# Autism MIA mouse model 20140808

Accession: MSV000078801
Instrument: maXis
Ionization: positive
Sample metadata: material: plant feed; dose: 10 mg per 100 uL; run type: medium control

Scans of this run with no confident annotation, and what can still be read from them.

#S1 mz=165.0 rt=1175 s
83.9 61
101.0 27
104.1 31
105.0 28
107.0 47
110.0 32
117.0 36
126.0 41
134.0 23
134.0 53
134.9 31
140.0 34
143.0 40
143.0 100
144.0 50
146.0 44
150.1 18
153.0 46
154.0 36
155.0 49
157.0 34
Likely inorganic or metal-containing ion. Estimated probability 0.65.

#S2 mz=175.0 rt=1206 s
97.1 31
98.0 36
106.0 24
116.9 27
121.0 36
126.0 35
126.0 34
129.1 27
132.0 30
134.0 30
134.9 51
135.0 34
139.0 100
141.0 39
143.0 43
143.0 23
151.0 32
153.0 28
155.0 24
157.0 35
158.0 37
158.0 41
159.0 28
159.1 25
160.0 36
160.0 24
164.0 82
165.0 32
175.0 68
Likely inorganic or metal-containing ion. Estimated probability 0.65.

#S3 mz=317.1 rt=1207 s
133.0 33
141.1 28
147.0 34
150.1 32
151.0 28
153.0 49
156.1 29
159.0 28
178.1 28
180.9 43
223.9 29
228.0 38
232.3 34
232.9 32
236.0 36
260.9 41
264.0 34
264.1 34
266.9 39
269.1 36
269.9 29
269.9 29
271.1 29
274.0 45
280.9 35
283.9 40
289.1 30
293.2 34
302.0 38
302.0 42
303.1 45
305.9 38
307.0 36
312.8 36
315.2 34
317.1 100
Ion formula probably C16H13O7+.

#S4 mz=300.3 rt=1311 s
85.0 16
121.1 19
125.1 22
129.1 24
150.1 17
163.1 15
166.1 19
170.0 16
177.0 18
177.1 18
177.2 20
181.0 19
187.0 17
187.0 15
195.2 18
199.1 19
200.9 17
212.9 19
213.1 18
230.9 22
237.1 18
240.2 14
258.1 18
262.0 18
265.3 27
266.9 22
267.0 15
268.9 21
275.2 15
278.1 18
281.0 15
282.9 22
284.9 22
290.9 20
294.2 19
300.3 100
Ion formula probably C18H38NO2+.

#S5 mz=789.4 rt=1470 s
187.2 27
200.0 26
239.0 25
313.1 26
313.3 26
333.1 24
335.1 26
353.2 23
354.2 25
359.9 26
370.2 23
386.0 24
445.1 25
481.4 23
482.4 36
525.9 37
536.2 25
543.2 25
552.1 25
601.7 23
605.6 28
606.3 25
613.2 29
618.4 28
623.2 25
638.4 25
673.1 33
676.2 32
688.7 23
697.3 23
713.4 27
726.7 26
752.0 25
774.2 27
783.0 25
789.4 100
Ion formula probably C41H66NaO13+.

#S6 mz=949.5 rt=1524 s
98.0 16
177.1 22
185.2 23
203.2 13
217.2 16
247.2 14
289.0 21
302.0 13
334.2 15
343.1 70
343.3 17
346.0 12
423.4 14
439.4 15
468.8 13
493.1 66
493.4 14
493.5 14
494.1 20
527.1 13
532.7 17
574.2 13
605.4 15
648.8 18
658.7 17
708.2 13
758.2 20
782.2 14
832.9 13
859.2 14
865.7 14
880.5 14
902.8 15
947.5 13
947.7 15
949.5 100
Ion formula probably C47H74NaO18+.

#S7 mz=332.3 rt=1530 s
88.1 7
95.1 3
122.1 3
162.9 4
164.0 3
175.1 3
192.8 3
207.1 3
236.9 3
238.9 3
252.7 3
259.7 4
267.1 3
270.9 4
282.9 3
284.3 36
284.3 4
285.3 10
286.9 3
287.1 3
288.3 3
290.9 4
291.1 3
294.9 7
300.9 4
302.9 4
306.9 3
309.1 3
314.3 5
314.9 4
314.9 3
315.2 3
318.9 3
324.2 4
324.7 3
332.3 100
Ion formula probably C19H42NO3+. Estimated probability 0.54.

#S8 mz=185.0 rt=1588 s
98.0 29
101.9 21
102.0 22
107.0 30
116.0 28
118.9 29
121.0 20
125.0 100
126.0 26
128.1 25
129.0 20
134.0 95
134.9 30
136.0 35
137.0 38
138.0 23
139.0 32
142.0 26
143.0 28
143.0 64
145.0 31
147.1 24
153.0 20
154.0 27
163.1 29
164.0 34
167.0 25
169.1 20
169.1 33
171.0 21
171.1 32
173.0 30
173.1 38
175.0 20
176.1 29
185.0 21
Likely inorganic or metal-containing ion. Estimated probability 0.65.
